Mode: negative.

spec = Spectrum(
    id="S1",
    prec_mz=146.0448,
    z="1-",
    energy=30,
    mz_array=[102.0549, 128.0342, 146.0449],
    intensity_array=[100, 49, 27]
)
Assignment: Tentative composition C5H8NO4-. Retention 529 s.
Annotated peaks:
- 146.0449 C5H8NO4- (precursor)
- 128.0342 C5H6NO3- (loss of H2O)
- 102.0549 C4H8NO2- (loss of CO2)

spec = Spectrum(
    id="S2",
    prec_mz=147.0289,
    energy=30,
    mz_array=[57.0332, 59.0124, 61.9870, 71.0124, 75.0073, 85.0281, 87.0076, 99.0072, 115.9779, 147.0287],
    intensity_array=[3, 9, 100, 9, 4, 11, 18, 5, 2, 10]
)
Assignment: Ion formula C5H7O5-; adduct and structure open. Much of the strong signal is not assigned to this ion. The spectrum may be mixed. Retention 532 s.

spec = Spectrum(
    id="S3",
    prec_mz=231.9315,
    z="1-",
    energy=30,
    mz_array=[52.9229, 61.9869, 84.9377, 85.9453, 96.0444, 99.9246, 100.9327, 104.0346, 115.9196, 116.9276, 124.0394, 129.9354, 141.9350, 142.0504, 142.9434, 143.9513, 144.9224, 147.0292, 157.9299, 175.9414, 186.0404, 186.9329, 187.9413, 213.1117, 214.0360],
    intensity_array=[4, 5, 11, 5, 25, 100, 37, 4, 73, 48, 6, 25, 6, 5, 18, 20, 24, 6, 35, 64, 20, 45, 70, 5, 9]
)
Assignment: Likely inorganic or metal-containing ion. Retention 535 s.

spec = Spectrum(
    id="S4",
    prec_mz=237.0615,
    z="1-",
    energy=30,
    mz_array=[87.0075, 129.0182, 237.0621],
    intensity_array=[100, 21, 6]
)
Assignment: Tentatively O=C(O)C(=O)CC(O)C(O)C(O)C(O)CO (C8H14O8, [M-H]-). Retention 528 s.
Ranked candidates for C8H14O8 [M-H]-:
- O=C(O)C(=O)CC(O)C(O)C(O)C(O)CO (0.52)
- 3-Deoxy-manno-oct-2-ulosonic acid, O=C(O)C1(O)CC(O)C(O)C(C(O)CO)O1 (0.26)
- other (0.22)
Annotated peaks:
- 237.0621 C8H13O8- (precursor)
- 129.0182 C5H5O4-
- 87.0075 C3H3O3-

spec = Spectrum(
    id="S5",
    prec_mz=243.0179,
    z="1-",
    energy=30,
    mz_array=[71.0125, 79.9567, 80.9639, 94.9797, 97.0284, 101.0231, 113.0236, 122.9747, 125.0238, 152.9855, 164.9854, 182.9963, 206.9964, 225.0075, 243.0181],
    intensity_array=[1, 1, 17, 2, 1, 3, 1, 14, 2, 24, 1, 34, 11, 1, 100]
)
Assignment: Losses from the precursor: C2H4O2 to 182.9963, C6H10O5 to 80.9639. Ranked ion formulas (unconfirmed): C6H11O8S-, score 0.84; C7H7N4O4S-, score 0.08. The first would be C6H12O8S as [M-H]-. Assuming C6H11O8S-: peaks explained: 206.9964 C6H7O6S-, 182.9963 C4H7O6S-, 152.9855 C3H5O5S-, 125.0238 C6H5O3-, 122.9747 C2H3O4S-, 101.0231 C4H5O3-, 94.9797 CH3O3S-, 80.9639 HO3S-. Retention 533 s.

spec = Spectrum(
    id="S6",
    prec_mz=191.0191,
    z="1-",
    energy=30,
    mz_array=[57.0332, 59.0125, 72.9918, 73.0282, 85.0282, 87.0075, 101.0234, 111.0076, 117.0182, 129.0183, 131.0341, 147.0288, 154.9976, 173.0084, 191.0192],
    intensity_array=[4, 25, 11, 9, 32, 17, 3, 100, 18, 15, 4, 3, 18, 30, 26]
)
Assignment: [M-H]- of C6H8O7; probably Citric acid, O=C(O)CC(O)(CC(=O)O)C(=O)O or a near isomer. Retention 526 s.
Ranked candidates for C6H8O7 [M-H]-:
- Citric acid, O=C(O)CC(O)(CC(=O)O)C(=O)O (0.44)
- other (0.56)
Annotated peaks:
- 191.0192 C6H7O7- (precursor)
- 173.0084 C6H5O6- (loss of H2O)
- 129.0183 C5H5O4- (loss of CH2O3)
- 117.0182 C4H5O4- (loss of C2H2O3)
- 111.0076 C5H3O3- (loss of CH4O4)
- 87.0075 C3H3O3-
- 85.0282 C4H5O2-
- 73.0282 C3H5O2-
- 72.9918 C2HO3-
- 59.0125 C2H3O2-

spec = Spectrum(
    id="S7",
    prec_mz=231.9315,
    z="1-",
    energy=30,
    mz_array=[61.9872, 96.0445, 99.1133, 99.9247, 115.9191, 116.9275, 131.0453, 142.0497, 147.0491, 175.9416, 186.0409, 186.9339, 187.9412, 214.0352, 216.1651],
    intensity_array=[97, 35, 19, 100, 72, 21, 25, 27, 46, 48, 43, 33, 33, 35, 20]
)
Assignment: Likely inorganic or metal-containing ion. A better scan would help confirm this. Retention 528 s.

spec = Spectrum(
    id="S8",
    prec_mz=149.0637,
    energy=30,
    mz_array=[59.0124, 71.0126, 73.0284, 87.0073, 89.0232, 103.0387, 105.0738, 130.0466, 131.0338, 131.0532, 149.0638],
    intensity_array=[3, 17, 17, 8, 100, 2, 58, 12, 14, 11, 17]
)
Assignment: Losses from the precursor: CO2 to 105.0738. By mass alone: 73.0284 C3H5O2-. The spectrum may be mixed. Retention 523 s.

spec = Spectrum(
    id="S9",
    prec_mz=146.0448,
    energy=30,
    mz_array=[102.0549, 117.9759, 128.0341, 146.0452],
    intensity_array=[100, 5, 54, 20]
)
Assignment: Ion formula C5H8NO4-; adduct and structure open. A better scan would help confirm this. Retention 537 s.
Annotated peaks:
- 146.0452 C5H8NO4- (precursor)
- 128.0341 C5H6NO3- (loss of H2O)
- 102.0549 C4H8NO2- (loss of CO2)

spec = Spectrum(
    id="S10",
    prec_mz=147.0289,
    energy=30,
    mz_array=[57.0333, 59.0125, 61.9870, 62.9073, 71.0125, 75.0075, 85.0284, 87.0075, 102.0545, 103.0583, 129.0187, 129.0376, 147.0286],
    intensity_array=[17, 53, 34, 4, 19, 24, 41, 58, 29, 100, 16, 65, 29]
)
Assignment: Ion formula C5H7O5-; adduct and structure open. A better scan would help confirm this. Retention 524 s.

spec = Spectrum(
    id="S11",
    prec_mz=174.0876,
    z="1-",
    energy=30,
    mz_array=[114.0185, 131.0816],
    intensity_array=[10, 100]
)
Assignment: Likely Citrulline, NC(=O)NCCCC(N)C(=O)O (C6H13N3O3, [M-H]-). Retention 526 s.
Ranked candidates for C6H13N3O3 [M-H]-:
- Citrulline, NC(=O)NCCCC(N)C(=O)O (0.78)
- other (0.22)
Annotated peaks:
- 131.0816 C5H11N2O2- (loss of HNCO)
- 114.0185 C4H4NO3- (loss of C2H8N2)

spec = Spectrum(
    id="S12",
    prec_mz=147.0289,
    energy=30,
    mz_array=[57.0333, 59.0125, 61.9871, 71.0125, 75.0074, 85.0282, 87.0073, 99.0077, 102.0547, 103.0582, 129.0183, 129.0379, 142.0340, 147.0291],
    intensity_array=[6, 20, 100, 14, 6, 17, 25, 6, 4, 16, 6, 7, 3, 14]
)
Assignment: Ion formula C5H7O5-; adduct and structure open. Much of the strong signal is not assigned to this ion. The spectrum may be mixed. Retention 528 s.

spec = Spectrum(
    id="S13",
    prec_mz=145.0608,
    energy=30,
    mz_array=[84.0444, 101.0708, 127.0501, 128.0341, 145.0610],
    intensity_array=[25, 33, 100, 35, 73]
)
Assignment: Likely Glutamine, NC(=O)CCC(N)C(=O)O (C5H10N2O3, [M-H]-). Retention 537 s.
Ranked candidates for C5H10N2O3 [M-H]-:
- Glutamine, NC(=O)CCC(N)C(=O)O (0.86)
- other (0.14)
Annotated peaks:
- 145.0610 C5H9N2O3- (precursor)
- 128.0341 C5H6NO3- (loss of NH3)
- 127.0501 C5H7N2O2- (loss of H2O)
- 101.0708 C4H9N2O- (loss of CO2)
- 84.0444 C4H6NO- (loss of CH3NO2)

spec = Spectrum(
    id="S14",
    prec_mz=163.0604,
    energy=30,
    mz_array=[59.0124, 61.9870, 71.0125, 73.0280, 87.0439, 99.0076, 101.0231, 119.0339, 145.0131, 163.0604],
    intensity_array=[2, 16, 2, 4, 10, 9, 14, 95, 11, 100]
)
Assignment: Tentative composition C6H11O5-. Retention 533 s.
Annotated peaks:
- 163.0604 C6H11O5- (precursor)
- 119.0339 C4H7O4- (loss of C2H4O)
- 101.0231 C4H5O3- (loss of C2H6O2)
- 99.0076 C4H3O3- (loss of C2H8O2)
- 87.0439 C4H7O2- (loss of C2H4O3)

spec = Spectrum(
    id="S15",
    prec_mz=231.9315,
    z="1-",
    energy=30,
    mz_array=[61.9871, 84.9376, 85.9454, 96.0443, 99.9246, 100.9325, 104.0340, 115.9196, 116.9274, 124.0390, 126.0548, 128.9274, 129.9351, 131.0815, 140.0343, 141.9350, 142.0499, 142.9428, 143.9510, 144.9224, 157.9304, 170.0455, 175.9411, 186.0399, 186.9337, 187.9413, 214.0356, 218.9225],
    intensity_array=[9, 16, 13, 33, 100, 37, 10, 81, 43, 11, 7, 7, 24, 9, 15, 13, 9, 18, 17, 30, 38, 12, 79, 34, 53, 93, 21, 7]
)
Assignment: Likely inorganic or metal-containing ion. Retention 524 s.

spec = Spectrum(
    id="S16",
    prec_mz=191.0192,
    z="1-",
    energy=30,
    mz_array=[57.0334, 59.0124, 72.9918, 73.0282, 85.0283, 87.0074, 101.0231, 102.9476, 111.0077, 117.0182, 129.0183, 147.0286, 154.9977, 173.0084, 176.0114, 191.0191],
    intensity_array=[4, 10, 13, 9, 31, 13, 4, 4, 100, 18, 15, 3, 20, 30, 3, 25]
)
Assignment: [M-H]- of C6H8O7; probably Citric acid, O=C(O)CC(O)(CC(=O)O)C(=O)O or a near isomer. Retention 534 s.
Ranked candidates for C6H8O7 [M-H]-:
- Citric acid, O=C(O)CC(O)(CC(=O)O)C(=O)O (0.44)
- other (0.56)
Annotated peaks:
- 191.0191 C6H7O7- (precursor)
- 173.0084 C6H5O6- (loss of H2O)
- 129.0183 C5H5O4- (loss of CH2O3)
- 117.0182 C4H5O4- (loss of C2H2O3)
- 111.0077 C5H3O3- (loss of CH4O4)
- 87.0074 C3H3O3-
- 85.0283 C4H5O2-
- 73.0282 C3H5O2-
- 72.9918 C2HO3-
- 59.0124 C2H3O2-
- 57.0334 C3H5O-

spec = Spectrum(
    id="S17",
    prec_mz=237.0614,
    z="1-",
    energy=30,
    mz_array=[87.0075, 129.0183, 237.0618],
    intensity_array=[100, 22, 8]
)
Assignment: Tentatively O=C(O)C(=O)CC(O)C(O)C(O)C(O)CO (C8H14O8, [M-H]-). Retention 531 s.
Ranked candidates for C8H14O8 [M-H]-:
- O=C(O)C(=O)CC(O)C(O)C(O)C(O)CO (0.52)
- 3-Deoxy-manno-oct-2-ulosonic acid, O=C(O)C1(O)CC(O)C(O)C(C(O)CO)O1 (0.26)
- other (0.22)
Annotated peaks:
- 237.0618 C8H13O8- (precursor)
- 129.0183 C5H5O4-
- 87.0075 C3H3O3-

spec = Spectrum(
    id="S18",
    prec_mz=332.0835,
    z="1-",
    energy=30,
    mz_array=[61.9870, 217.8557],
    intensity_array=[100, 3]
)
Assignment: Ion formula C9H18NO12-; adduct and structure open. A better scan would help confirm this. Retention 532 s.

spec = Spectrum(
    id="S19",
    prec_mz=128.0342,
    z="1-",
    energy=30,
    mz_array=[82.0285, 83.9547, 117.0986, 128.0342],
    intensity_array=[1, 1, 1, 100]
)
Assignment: Ion formula C5H6NO3-; adduct and structure open. A better scan would help confirm this. Retention 525 s.

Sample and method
Organism: Arabidopsis thaliana
Mass spectrometer: Thermo Q Exactive HF hybrid Orbitrap
Preparation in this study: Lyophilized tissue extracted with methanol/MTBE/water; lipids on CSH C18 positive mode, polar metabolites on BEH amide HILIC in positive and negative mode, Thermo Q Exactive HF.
Material: plant tissue
Method: HILIC amide, negative mode
Dataset: Arabidopsis Nit1 knockout metabolomics
Repository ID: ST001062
